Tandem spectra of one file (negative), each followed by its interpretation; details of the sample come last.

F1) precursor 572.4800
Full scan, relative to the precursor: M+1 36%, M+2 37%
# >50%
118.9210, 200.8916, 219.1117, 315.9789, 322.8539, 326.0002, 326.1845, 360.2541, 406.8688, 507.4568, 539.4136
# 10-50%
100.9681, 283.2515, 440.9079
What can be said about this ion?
Ion formula C34H67ClNO3-; adduct and structure open. Another ion of the same compound would help confirm this. Some main peaks are unassigned, so the spectrum may be mixed. Elutes at 8.9 min. Collision energy 20.

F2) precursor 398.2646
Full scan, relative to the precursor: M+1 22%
# >50%
59.0141 [C2H3O2-], 338.2438 [C18H32N3O3- (loss of C2H4O2)]
# 10-50%
320.2327 [C18H30N3O2- (loss of C2H6O3)], 339.2531
# <10%
51.9251, 75.9411, 112.9379, 113.0192, 129.1024 [C6H13N2O-], 129.8545, 141.0138, 225.1571, 339.2155, 360.4219
Identity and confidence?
Tentative composition C20H36N3O5-. Elutes at 8.9 min. Collision energy 20.

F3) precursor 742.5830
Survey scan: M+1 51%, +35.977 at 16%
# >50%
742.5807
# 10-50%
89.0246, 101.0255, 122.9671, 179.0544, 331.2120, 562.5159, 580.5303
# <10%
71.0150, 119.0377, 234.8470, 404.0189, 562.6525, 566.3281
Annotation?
Tentative composition C42H80NO9-. Elutes at 9.0 min. Collision energy 20.

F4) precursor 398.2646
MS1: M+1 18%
# >50%
59.0136 [C2H3O2-], 338.2445 [C18H32N3O3- (loss of C2H4O2)]
# <10%
60.0179, 83.0502 [C5H7O-], 144.0700, 226.1533, 276.2982, 338.1799
Identity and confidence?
Tentative composition C20H36N3O5-. This scan alone may not settle the call. Elutes at 9.0 min. Collision energy 20.

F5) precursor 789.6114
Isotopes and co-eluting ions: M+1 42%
# >50%
715.5765 [C40H80N2O6P- (loss of C3H6O2)]
# 10-50%
716.5782
# <10%
789.6121 [precursor]
Annotation?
Probably SM 36:1;O2, C41H83N2O6P, as [M+CH3COO]-. Elutes at 9.0 min. Collision energy 20.

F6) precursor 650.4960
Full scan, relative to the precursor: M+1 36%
# >50%
112.9849 [C2F3O2-]
# 10-50%
68.9950 [CF3-]
What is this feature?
A weak lead: Cer 34:1;O2, C34H67NO3, [M+CF3COO]-. Another ion of the same compound would help confirm this. Elutes at 9.0 min. Collision energy 20.

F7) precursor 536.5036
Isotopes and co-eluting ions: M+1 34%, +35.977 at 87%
# >50%
536.5050 [precursor]
# 10-50%
237.2202, 280.2640 [C18H34NO-]
# <10%
42.0355 [C2H4N-], 47.9480, 61.9888, 254.2486 [C16H32NO-], 255.2337, 263.2425, 281.2668, 476.3241, 488.4847 [C33H62NO- (loss of CH4O2)], 504.4805, 506.4972
Annotation?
Probably Cer 34:1;O2, C34H67NO3, as [M-H]-. Another ion of the same compound would help confirm this. Elutes at 9.0 min. Collision energy 20.

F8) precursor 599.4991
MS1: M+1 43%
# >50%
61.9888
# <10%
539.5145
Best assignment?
Candidate ion formulas, none certain: C34H67N2O6- (score 0.76, explains 67%). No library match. Elutes at 9.0 min. Collision energy 20.

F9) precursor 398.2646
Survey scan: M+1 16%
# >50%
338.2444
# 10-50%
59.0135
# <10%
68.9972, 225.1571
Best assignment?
Mass differences fit C2H4O2 to 338.2444. Low-mass fragments fit 59.0135 C2H3O2-. Candidate ion formulas, none certain: C20H36N3O5- (score 0.44, explains 42%). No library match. Elutes at 9.1 min. Collision energy 20.

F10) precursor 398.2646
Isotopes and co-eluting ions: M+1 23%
# >50%
59.0136 [C2H3O2-], 338.2444 [C18H32N3O3- (loss of C2H4O2)]
# <10%
152.0067, 320.2311, 339.2477
Which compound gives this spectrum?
Tentative composition C20H36N3O5-. Elutes at 9.1 min. Collision energy 20.

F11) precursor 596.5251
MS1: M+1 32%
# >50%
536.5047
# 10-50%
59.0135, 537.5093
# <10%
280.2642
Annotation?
Mass differences fit C2H4O2 to 536.5047. Candidate ion formulas, none certain: C36H70NO5- (score 0.91, explains 47%). The first would be C34H67NO3 as [M+CH3COO]-. Assuming C36H70NO5-: main product ions: 536.5047 C34H66NO3-, 280.2642 C18H34NO-, 59.0135 C2H3O2-. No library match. Elutes at 9.1 min. Collision energy 20.

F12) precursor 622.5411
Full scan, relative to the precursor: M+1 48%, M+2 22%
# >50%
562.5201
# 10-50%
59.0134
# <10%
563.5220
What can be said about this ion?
Mass differences fit C2H4O2 to 562.5201. Candidate ion formulas, none certain: C38H72NO5- (score 0.83, explains 43%). The first would be C36H69NO3 as [M+CH3COO]-. Assuming C38H72NO5-: assigned ions: 562.5201 C36H68NO3-, 59.0134 C2H3O2-. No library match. Elutes at 9.2 min. Collision energy 20.

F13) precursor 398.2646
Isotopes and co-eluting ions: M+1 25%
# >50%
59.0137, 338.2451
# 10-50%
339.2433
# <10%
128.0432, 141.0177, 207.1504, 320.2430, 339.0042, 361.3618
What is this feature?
Low-mass fragments fit 59.0137 C2H3O2-. Candidate ion formulas, none certain: C20H36N3O5- (score 0.35, explains 50%). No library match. Elutes at 9.2 min. Collision energy 20.

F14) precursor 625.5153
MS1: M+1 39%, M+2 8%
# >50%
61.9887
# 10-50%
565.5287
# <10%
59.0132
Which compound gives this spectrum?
Low-mass fragments fit 59.0132 C2H3O2-. Candidate ion formulas, none certain: C36H69N2O6- (score 0.63, explains 50%). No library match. Elutes at 9.3 min. Collision energy 20.

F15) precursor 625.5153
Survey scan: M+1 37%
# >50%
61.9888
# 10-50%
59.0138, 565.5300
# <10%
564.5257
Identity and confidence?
Low-mass fragments fit 59.0138 C2H3O2-. Candidate ion formulas, none certain: C36H69N2O6- (score 0.76, explains 72%). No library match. Elutes at 9.3 min. Collision energy 20.

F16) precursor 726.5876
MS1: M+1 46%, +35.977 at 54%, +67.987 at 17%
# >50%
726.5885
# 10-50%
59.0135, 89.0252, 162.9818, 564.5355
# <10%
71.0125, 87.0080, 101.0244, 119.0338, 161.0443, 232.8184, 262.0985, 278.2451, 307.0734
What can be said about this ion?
Ion formula C42H80NO8-; adduct and structure open. Elutes at 9.4 min. Collision energy 20.

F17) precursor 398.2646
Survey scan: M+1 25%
# >50%
59.0139 [C2H3O2-], 338.2440 [C18H32N3O3- (loss of C2H4O2)]
# <10%
83.0499 [C5H7O-], 115.0415, 131.8858, 204.7767, 320.2306, 380.3553
Annotation?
Tentative composition C20H36N3O5-. Elutes at 9.4 min. Collision energy 20.

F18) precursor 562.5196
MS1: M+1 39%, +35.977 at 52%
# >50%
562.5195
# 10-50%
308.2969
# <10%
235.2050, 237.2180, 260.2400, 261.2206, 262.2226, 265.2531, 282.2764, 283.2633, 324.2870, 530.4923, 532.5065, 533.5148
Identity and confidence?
Ion formula C36H68NO3-; adduct and structure open. Another ion of the same compound would help confirm this. Elutes at 9.4 min. Collision energy 20.

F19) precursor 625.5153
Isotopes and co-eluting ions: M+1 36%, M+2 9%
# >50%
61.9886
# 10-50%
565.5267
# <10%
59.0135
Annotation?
Low-mass fragments fit 59.0135 C2H3O2-. Candidate ion formulas, none certain: C36H69N2O6- (score 0.70, explains 59%). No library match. Elutes at 9.5 min. Collision energy 20.

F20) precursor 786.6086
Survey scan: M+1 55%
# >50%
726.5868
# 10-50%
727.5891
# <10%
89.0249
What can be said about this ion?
Mass differences fit C2H4O2 to 726.5868. Low-mass fragments fit 89.0249 C3H5O3-. Formula: undetermined. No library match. Elutes at 9.5 min. Collision energy 20.

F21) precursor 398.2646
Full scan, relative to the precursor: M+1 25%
# >50%
59.0135 [C2H3O2-], 338.2438 [C18H32N3O3- (loss of C2H4O2)]
# <10%
72.9926 [C2HO3-], 225.1612 [C12H21N2O2-], 257.9129, 320.2293, 321.2264, 337.4126, 339.2472, 379.8300
Annotation?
Tentative composition C20H36N3O5-. Elutes at 9.5 min. Collision energy 20.

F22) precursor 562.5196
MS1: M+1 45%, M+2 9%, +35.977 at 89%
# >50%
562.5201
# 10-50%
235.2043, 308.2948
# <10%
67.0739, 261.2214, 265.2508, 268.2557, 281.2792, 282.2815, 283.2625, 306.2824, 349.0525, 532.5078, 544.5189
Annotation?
Ion formula C36H68NO3-; adduct and structure open. Another ion of the same compound would help confirm this. Elutes at 9.5 min. Collision energy 20.

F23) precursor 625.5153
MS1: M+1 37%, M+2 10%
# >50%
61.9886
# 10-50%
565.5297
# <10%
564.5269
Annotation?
Candidate ion formulas, none certain: C36H69N2O6- (score 0.72, explains 56%). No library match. Elutes at 9.5 min. Collision energy 20.

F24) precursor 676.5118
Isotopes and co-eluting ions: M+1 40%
# >50%
112.9850 [C2F3O2-]
# <10%
68.9944
Identity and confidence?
Probably Cer 36:2;O2, C36H69NO3, as [M+CF3COO]-. Another ion of the same compound would help confirm this. Elutes at 9.5 min. Collision energy 20.

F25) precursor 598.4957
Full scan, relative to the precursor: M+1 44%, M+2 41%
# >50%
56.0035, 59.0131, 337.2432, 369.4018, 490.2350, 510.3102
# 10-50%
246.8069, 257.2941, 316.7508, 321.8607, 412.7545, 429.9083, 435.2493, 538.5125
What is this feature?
Ion formula C36H69ClNO3-; adduct and structure open. Another ion of the same compound would help confirm this. Some main peaks are unassigned, so the spectrum may be mixed. Elutes at 9.5 min. Collision energy 20.

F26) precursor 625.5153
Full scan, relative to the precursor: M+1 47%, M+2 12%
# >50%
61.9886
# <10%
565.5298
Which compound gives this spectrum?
Candidate ion formulas, none certain: C36H69N2O6- (score 0.61, explains 54%). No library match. Elutes at 9.6 min. Collision energy 20.

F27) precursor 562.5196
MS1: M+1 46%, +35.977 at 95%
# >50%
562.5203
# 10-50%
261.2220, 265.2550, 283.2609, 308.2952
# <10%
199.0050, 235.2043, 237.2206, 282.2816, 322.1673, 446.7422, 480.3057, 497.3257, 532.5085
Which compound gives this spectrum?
C36H68NO3-; most likely C36H69NO3 as [M-H]-. No structure assigned. Elutes at 9.6 min. Collision energy 20.

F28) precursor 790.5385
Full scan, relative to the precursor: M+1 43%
# >50%
790.5383 [precursor]
# 10-50%
327.2321 [C22H31O2-]
# <10%
140.0092, 178.1641, 199.1321, 283.2419 [C21H31-], 283.2611, 284.2639, 328.2354, 351.4067, 480.3070 [C23H47NO7P-], 704.5315
Identity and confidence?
C45H77NO8P-; most likely C45H78NO8P as [M-H]-. No structure assigned. Likely class: Glycerophospholipids. Elutes at 9.6 min. Collision energy 20.

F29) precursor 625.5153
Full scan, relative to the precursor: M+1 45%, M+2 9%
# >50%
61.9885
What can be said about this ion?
Candidate ion formulas, none certain: C36H69N2O6- (score 0.73, explains 72%). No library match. Elutes at 9.6 min. Collision energy 20.

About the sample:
Source given for the study: Mesocricetus auratus
Mass spectrometer: Agilent 6545 QTOF
Preparation in this study: Right brain hemisphere snap-frozen, lipids extracted at CEMBIO; reversed-phase UHPLC (Poroshell 120 EC-C18) with Agilent 6545 QTOF-MS, positive and negative ESI, iterative MS/MS.
Sample: chromatography: Reversed phase; Agilent InfinityLab Poroshell 120 EC-C18 (100 x 3mm,2.7um); material: Brain
Title: Advanced Lipidomics Using UHPLC-ESI-QTOF-MS/MS Reveals Novel Lipids in Hibernating Syrian Hamsters
Repository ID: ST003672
